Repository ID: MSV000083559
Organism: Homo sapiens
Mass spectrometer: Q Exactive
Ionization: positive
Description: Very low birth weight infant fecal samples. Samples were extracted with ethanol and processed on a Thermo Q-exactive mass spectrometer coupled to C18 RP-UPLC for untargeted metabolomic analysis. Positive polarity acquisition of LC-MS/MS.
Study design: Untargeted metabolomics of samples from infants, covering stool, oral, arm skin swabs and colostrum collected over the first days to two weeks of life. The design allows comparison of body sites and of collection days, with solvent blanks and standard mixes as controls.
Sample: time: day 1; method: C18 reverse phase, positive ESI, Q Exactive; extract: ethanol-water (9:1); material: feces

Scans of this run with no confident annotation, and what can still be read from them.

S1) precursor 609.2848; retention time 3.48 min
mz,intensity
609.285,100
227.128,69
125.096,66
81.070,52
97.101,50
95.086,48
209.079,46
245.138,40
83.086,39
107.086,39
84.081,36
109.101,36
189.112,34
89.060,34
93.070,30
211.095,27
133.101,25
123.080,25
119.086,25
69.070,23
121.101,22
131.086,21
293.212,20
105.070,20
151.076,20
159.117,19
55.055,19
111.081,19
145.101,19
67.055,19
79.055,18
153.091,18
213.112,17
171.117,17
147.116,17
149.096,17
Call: Small ions: 171.117 C13H15+, 159.117 C12H15+, 145.101 C11H13+, 133.101 C10H13+, 131.086 C10H11+, 121.101 C9H13+, 119.086 C9H11+, 109.101 C8H13+, 107.086 C8H11+, 105.070 C8H9+, 97.101 C7H13+, 95.086 C7H11+, 93.070 C7H9+, 89.060 C4H9O2+, 84.081 C5H10N+, 83.086 C6H11+, 81.070 C6H9+, 79.055 C6H7+, 69.070 C5H9+, 67.055 C5H7+, 55.055 C4H7+.

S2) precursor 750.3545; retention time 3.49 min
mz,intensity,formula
95.049,100,C6H7O+
253.159,92,C18H21O+
313.179,60,C20H25O3+
195.117,57,C15H15+
211.148,36,C16H19+
91.054,24,C7H7+
169.101,24,C13H13+
167.086,22,C13H11+
117.070,20,C9H9+
131.086,20,C10H11+
129.070,20,C10H9+
235.149,19,C18H19+
93.070,18,C7H9+
143.086,18,C11H11+
254.162,18,
83.049,18,C5H7O+
373.201,16,C22H29O5+
155.086,15,C12H11+
105.070,15,C8H9+
141.070,15,C11H9+
67.055,14,C5H7+
183.117,14,C14H15+
79.054,14,C6H7+
81.070,12,C6H9+
314.183,12,
271.169,12,C18H23O2+
147.081,11,C10H11O+
121.065,11,C8H9O+
193.101,11,C15H13+
173.096,11,C12H13O+
181.101,10,C14H13+
119.086,10,C9H11+
145.101,10,C11H13+
133.101,10,C10H13+
196.120,9,
209.132,9,C16H17+
Call: Likely formula C34H52O17 ([M+NH4]+, ion C34H56NO17+).

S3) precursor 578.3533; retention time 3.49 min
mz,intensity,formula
125.096,100,C8H13O+
227.128,93,C12H19O4+
189.112,77,C9H17O4+
83.086,61,C6H11+
97.101,60,C7H13+
213.112,55,C11H17O4+
175.097,48,C8H15O4+
373.223,45,C19H33O7+
245.138,41,C12H21O5+
355.212,36,C19H31O6+
111.080,35,C7H11O+
401.217,30,C20H33O8+ (C8H19NO3 lost)
387.239,26,C20H35O7+ (C8H17NO4 lost)
107.086,25,C8H11+
55.055,23,C4H7+
157.086,23,C8H13O3+
126.022,22,
369.227,21,C20H33O6+
525.305,21,C28H45O9+ (2 H2O + NH3 lost)
231.123,20,C11H19O5+
415.233,20,C21H35O8+ (C7H17NO3 lost)
129.091,19,C7H13O2+
171.102,19,C9H15O3+
81.070,17,C6H9+
543.314,17,C28H47O10+ (H2O + NH3 lost)
67.055,16,C5H7+
153.091,15,C9H13O2+
139.076,14,C8H11O2+
95.086,13,C7H11+
69.070,13,C5H9+
79.055,13,C6H7+
228.131,13,
93.070,13,C7H9+
201.127,12,C14H17O+
143.107,12,C8H15O2+
59.050,11,C3H7O+
Call: Best ion formula, uncertain: C28H52NO11+.

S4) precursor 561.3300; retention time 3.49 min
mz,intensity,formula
125.096,100,C8H13O+
227.128,88,C12H19O4+
189.112,74,C9H17O4+
97.101,65,C7H13+
83.086,64,C6H11+
213.112,47,C11H17O4+
175.097,40,C8H15O4+
111.081,40,C7H11O+
107.086,38,C8H11+
245.138,35,C12H21O5+
126.022,33,
55.055,30,C4H7+
373.223,28,C19H33O7+ (C9H16O4 lost)
355.213,26,C19H31O6+
81.070,23,C6H9+
95.086,23,C7H11+
143.107,21,C8H15O2+
171.102,20,C9H15O3+
401.217,20,C20H33O8+ (C8H16O3 lost)
153.091,19,C9H13O2+
69.070,19,C5H9+
109.101,19,C8H13+
67.055,19,C5H7+
157.086,18,C8H13O3+
123.081,18,C8H11O+
387.239,17,C20H35O7+ (C8H14O4 lost)
93.070,16,C7H9+
369.227,16,C20H33O6+ (C8H16O5 lost)
133.101,15,C10H13+
79.054,15,C6H7+
129.091,14,C7H13O2+
231.123,13,C11H19O5+
85.065,13,C5H9O+
139.076,13,C8H11O2+
135.081,13,C9H11O+
217.144,12,C11H21O4+
Call: Best ion formula, uncertain: C28H49O11+.

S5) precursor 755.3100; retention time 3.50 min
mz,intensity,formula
195.117,100,C15H15+
253.158,99,C18H21O+
95.049,80,C6H7O+
91.054,65,C7H7+
167.085,57,C13H11+
105.070,55,C8H9+
81.070,54,C6H9+
131.086,52,C10H11+
93.070,52,C7H9+
117.070,49,C9H9+
169.101,46,C13H13+
79.054,44,C6H7+
67.055,39,C5H7+
141.070,37,C11H9+
129.070,37,C10H9+
95.086,34,C7H11+
107.086,34,C8H11+
143.086,32,C11H11+
155.085,31,C12H11+
83.049,28,C5H7O+
119.086,27,C9H11+
145.101,27,C11H13+
123.080,26,C8H11O+
157.101,25,C12H13+
755.304,25,C34H52NaO17+ precursor
173.096,24,C12H13O+
109.065,24,C7H9O+
395.183,24,C22H28NaO5+
149.096,24,C10H13O+
125.096,23,C8H13O+
211.149,22,C16H19+
109.102,22,C8H13+
181.101,22,C14H13+
183.117,20,C14H15+
159.117,14,C12H15+
135.080,14,C9H11O+
Call: Best ion formula, uncertain: C34H52NaO17+. This ion alone may not settle the call.

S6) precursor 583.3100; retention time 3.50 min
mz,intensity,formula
583.306,100,C28H48NaO11+ precursor
125.096,39,C8H13O+
95.086,31,C7H11+
81.070,28,C6H9+
107.086,26,C8H11+
109.101,25,C8H13+
97.101,22,C7H13+
93.070,22,C7H9+
126.022,21,
83.086,21,C6H11+
143.107,21,C8H15O2+
395.204,20,
123.080,20,C8H11O+
99.044,20,C5H7O2+
211.094,19,C9H16NaO4+
133.101,18,C10H13+
149.096,18,C10H13O+
89.060,17,C4H9O2+
183.101,17,C10H15O3+
111.081,16,C7H11O+
191.107,15,C12H15O2+
69.070,15,C5H9+
97.065,14,C6H9O+
121.101,13,C9H13+
165.091,13,C10H13O2+
227.128,13,C12H19O4+
109.065,13,C7H9O+
135.081,13,C9H11O+
467.303,13,C26H43O7+ (C2H5NaO4 lost)
119.085,13,C9H11+
71.050,13,C4H7O+
189.112,12,C9H17O4+
85.065,12,C5H9O+
147.117,12,C11H15+
159.117,12,C12H15+
145.101,12,C11H13+
Call: Best ion formula, uncertain: C28H48NaO11+.

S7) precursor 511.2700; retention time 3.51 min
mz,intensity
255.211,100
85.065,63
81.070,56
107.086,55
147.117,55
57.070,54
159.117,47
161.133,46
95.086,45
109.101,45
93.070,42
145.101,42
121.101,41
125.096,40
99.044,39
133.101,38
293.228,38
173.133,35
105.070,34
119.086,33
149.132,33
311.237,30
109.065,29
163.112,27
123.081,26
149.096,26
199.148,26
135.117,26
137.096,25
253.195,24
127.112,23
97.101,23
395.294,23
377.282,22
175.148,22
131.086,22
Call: Small ions: 173.133 C13H17+, 161.133 C12H17+, 159.117 C12H15+, 149.132 C11H17+, 147.117 C11H15+, 145.101 C11H13+, 135.117 C10H15+, 133.101 C10H13+, 131.086 C10H11+, 121.101 C9H13+, 119.086 C9H11+, 109.101 C8H13+, 107.086 C8H11+, 105.070 C8H9+, 97.101 C7H13+, 95.086 C7H11+, 93.070 C7H9+, 81.070 C6H9+, 57.070 C4H9+. Tentative formulas, best first: C30H39O7+, score 0.30.

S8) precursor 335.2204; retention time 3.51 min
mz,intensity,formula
189.112,100,C9H17O4+ (C9H15Na lost)
335.219,79,C18H32NaO4+ precursor
125.096,38,C8H13O+
299.221,28,
97.101,27,C7H13+
171.102,23,C9H15O3+ (C9H17NaO lost)
99.081,18,C6H11O+
173.118,17,C9H17O3+ (C9H15NaO lost)
190.116,14,
71.086,13,C5H11+
109.101,12,C8H13+
95.086,11,C7H11+
243.195,11,C14H27O3+ (C4H5NaO lost)
83.086,10,C6H11+
81.070,9,C6H9+
107.086,9,C8H11+
155.107,8,C9H15O2+ (C9H17NaO2 lost)
300.225,7,
67.055,7,C5H7+
189.163,6,C14H21+ (C4H11NaO4 lost)
55.055,6,C4H7+
93.070,5,C7H9+
69.070,5,C5H9+
211.169,5,C13H23O2+ (C5H9NaO2 lost)
126.100,5,
133.102,5,C10H13+
143.107,5,C8H15O2+ (C10H17NaO2 lost)
123.117,5,C9H15+
317.210,4,C18H30NaO3+ (H2O lost)
135.081,4,C9H11O+
139.076,4,C8H11O2+ (C10H21NaO2 lost)
85.065,4,
207.175,4,
119.086,4,
153.091,4,
113.060,4,
Call: Best ion formula, uncertain: C18H32NaO4+. This spectrum alone may not be enough to confirm it.

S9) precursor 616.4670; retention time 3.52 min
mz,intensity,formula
59.050,100,C3H7O+
117.091,37,C6H13O2+
175.133,15,C9H19O3+
57.034,7,C3H5O+
115.076,5,C6H11O2+
233.175,4,C12H25O4+
227.128,3,
Call: [M+NH4]+ of C30H62O11, probably PPG (10), CC(O)COC(C)COC(C)COC(C)COC(C)COC(C)COC(C)COC(C)COC(C)COC(C)CO.
Structure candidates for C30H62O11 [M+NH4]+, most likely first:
  PPG (10), CC(O)COC(C)COC(C)COC(C)COC(C)COC(C)COC(C)COC(C)COC(C)COC(C)CO: 81%
  CC(O)COC(C)COC(C)COC(C)COC(C)COCC(C)OCC(C)OCC(C)OCC(C)OCC(C)O: 6%
  not listed: 13%

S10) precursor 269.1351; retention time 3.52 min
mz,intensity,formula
269.136,100,C12H22NaO5+ precursor
81.070,62,C6H9+ (C6H13NaO5 lost)
93.070,55,C7H9+ (C5H13NaO5 lost)
67.055,50,C5H7+
57.070,46,C4H9+
159.117,40,
149.133,35,C11H17+ (CH5NaO5 lost)
107.086,35,C8H11+ (C4H11NaO5 lost)
121.101,35,C9H13+ (C3H9NaO5 lost)
127.112,33,C8H15O+ (C4H7NaO4 lost)
95.086,30,C7H11+ (C5H11NaO5 lost)
251.201,28,
79.054,25,C6H7+ (C6H15NaO5 lost)
177.128,22,C12H17O+ (H5NaO4 lost)
83.086,21,C6H11+ (C6H11NaO5 lost)
135.117,21,C10H15+ (C2H7NaO5 lost)
69.070,20,C5H9+
109.101,20,C8H13+ (C4H9NaO5 lost)
233.190,19,
133.101,19,C10H13+ (C2H9NaO5 lost)
97.065,17,C6H9O+ (C6H13NaO4 lost)
99.080,15,C6H11O+ (C6H11NaO4 lost)
91.054,13,C7H7+ (C5H15NaO5 lost)
131.086,13,C10H11+ (C2H11NaO5 lost)
195.138,12,C12H19O2+ (H3NaO3 lost)
57.034,12,C3H5O+
111.080,11,C7H11O+ (C5H11NaO4 lost)
165.128,11,C11H17O+ (CH5NaO4 lost)
117.070,11,C9H9+ (C3H13NaO5 lost)
85.065,10,C5H9O+ (C7H13NaO4 lost)
205.195,10,
215.180,10,
123.117,9,C9H15+ (C3H7NaO5 lost)
149.096,9,C10H13O+ (C2H9NaO4 lost)
55.055,9,C4H7+
135.081,9,C9H11O+ (C3H11NaO4 lost)
Call: Best ion formula, uncertain: C12H22NaO5+.

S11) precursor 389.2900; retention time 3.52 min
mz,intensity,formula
281.211,100,
85.029,88,C4H5O2+
81.070,85,C6H9+
95.086,83,C7H11+
109.101,66,C8H13+
67.055,59,C5H7+
355.211,55,
263.200,48,
355.249,47,C20H35O5+ (CH6O lost)
121.101,47,C9H13+
279.232,46,C18H31O2+ (C3H10O4 lost)
125.096,46,C8H13O+
93.070,43,C7H9+
107.086,42,C8H11+
353.269,38,C21H37O4+ (2 H2O lost)
83.086,36,C6H11+
69.070,33,C5H9+
97.101,31,C7H13+
151.112,31,C10H15O+
245.139,30,C12H21O5+ (C9H20O lost)
135.117,30,C10H15+
189.112,29,C9H17O4+
261.221,29,C18H29O+ (C3H12O5 lost)
139.112,26,C9H15O+
89.060,26,
155.107,26,C9H15O2+
79.054,25,C6H7+
173.117,25,C9H17O3+
123.117,24,C9H15+
111.081,24,C7H11O+
55.055,23,C4H7+
99.081,22,C6H11O+
133.101,22,C10H13+
175.097,21,C8H15O4+
119.086,19,C9H11+
227.128,19,
Call: Likely formula C21H40O6 ([M+H]+, ion C21H41O6+). This scan alone may not settle the call.

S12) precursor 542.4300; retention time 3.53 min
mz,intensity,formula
89.060,100,C4H9O2+
133.086,67,C6H13O3+
69.070,35,C5H9+
111.117,26,C8H15+
83.086,26,C6H11+
97.101,26,C7H13+
95.086,19,C7H11+
177.112,19,C8H17O4+
125.096,18,C8H13O+
327.201,18,C14H31O8+
109.101,17,C8H13+
81.070,16,C6H9+
107.086,15,C8H11+
507.390,14,C27H55O8+ (H2O + NH3 lost)
127.112,12,C8H15O+
57.070,11,C4H9+
125.132,10,C9H17+
55.055,10,C4H7+
71.086,10,C5H11+
143.107,9,C8H15O2+
123.117,8,C9H15+
121.101,8,C9H13+
123.080,8,C8H11O+
155.107,8,C9H15O2+
93.070,8,C7H9+
87.044,7,C4H7O2+
109.065,7,C7H9O+
163.112,7,C11H15O+
59.050,7,C3H7O+
447.348,7,
71.049,7,C4H7O+
99.044,7,C5H7O2+
99.081,7,C6H11O+
147.117,6,C11H15+
67.055,6,C5H7+
95.049,6,C6H7O+
Call: Likely formula C27H56O9 ([M+NH4]+, ion C27H60NO9+). Class: Organooxygen compounds.
Structure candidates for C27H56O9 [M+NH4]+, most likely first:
  CCCCCCCCCCCC(O)COCCOCCOCCOCCOCCOCCOCCO (in silico): 9%
  CCCCCCCCCCCCOCOCCOCCOCCOCCOCCOCCOCCO: 5%
  not listed: 86%

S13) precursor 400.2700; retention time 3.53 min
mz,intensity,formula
365.233,100,C21H33O5+ (H2O + NH3 lost)
291.195,90,C18H27O3+ (C3H11NO3 lost)
99.081,49,C6H11O+
71.086,43,C5H11+
193.122,38,C12H17O2+
109.101,35,C8H13+
95.086,34,C7H11+
85.065,33,C5H9O+
125.096,33,C8H13O+
81.070,30,C6H9+
245.190,29,
273.185,29,C18H25O2+ (C3H13NO4 lost)
151.112,28,C10H15O+
57.070,28,C4H9+
366.236,28,
179.107,28,C11H15O2+
175.112,27,C12H15O+
83.086,24,C6H11+
107.086,23,C8H11+
149.060,23,C9H9O2+
137.096,21,C9H13O+
207.138,21,C13H19O2+ (C8H19NO4 lost)
119.086,20,C9H11+
93.070,20,C7H9+
121.101,20,C9H13+
67.055,18,C5H7+
97.101,18,C7H13+
95.049,18,C6H7O+
292.199,17,
133.101,17,C10H13+
111.080,17,C7H11O+
123.080,17,C8H11O+
147.117,16,C11H15+
89.060,16,
69.070,15,C5H9+
73.029,14,C3H5O2+
Call: Likely formula C21H34O6 ([M+NH4]+, ion C21H38NO6+).

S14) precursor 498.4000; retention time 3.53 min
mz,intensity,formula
89.060,100,C4H9O2+
133.086,60,C6H13O3+
69.070,41,C5H9+
283.175,31,C12H27O7+
97.101,25,C7H13+
83.086,25,C6H11+
111.117,24,C8H15+
463.363,22,C25H51O7+ (H2O + NH3 lost)
95.086,20,C7H11+
81.070,20,C6H9+
177.112,20,C8H17O4+
109.101,17,C8H13+
57.070,13,C4H9+
55.055,11,C4H7+
125.096,11,C8H13O+
107.086,10,C8H11+
133.101,9,C10H13+
93.070,9,C7H9+
121.101,9,C9H13+
125.133,8,C9H17+
126.022,8,
145.101,8,C11H13+
147.117,8,C11H15+
67.055,8,C5H7+
99.044,8,C5H7O2+
123.080,8,C8H11O+
123.117,8,C9H15+
71.086,8,C5H11+
85.101,7,C6H13+
447.348,7,
85.065,7,C5H9O+
151.112,6,C10H15O+
464.366,6,
109.065,6,C7H9O+
159.117,6,C12H15+
95.049,6,C6H7O+
Call: [M+NH4]+ of C25H52O8; a weak lead is CCCCCCCCCCCOCCOCCOCCOCCOCCOCCOCCO or something close to it.
Structure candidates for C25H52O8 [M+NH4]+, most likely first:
  CCCCCCCCCCCC(O)COCCOCCOCCOCCOCCOCCO (in silico): 10%
  CCCCCCCCCCCOCCOCCOCCOCCOCCOCCOCCO: 4%
  not listed: 86%

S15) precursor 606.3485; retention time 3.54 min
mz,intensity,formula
227.128,100,C12H19O4+
125.096,53,C8H13O+
213.112,48,C11H17O4+
189.112,45,C9H17O4+
401.217,45,C20H33O8+
97.101,33,C7H13+
83.086,32,C6H11+
383.207,31,C20H31O7+
175.097,21,C8H15O4+
415.233,21,C21H35O8+ (C8H17NO4 lost)
397.223,16,C21H33O7+
111.081,16,C7H11O+
153.091,14,C9H13O2+
171.102,14,C9H15O3+
245.138,13,C12H21O5+
157.086,13,C8H13O3+
228.131,12,
107.086,10,C8H11+
139.075,10,C8H11O2+
402.221,9,
55.055,9,C4H7+
553.300,9,C29H45O10+ (2 H2O + NH3 lost)
384.210,7,
571.312,7,C29H47O11+ (H2O + NH3 lost)
67.055,7,C5H7+
135.081,5,C9H11O+
365.196,5,
93.070,5,C7H9+
214.116,5,
416.237,5,
81.070,5,C6H9+
69.070,4,C5H9+
535.289,4,C29H43O9+ (H9NO3 lost)
231.123,4,C11H19O5+
79.055,4,C6H7+
95.086,4,
Call: Best ion formula, uncertain: C29H52NO12+.
